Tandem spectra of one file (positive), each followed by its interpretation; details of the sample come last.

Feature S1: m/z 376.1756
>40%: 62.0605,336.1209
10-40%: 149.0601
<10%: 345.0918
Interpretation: Tentative composition C20H26NO6+. (p = 0.71). Retention time: 349 s.
Peak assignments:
- 62.0605 = C2H8NO+
- 149.0601 = C9H9O2+

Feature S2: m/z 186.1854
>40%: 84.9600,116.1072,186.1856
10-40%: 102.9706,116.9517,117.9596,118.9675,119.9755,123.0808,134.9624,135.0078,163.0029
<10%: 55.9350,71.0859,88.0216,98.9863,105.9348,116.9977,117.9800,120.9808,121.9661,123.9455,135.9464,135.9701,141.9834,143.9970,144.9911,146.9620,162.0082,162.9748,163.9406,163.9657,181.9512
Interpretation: C11H24NO+; most likely C11H23NO as [M+H]+. No structure assigned. Retention time: 364 s.

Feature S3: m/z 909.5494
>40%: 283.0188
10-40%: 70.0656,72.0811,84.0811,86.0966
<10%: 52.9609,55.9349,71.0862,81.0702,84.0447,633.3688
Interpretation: Formula: undetermined. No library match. Retention time: 374 s.
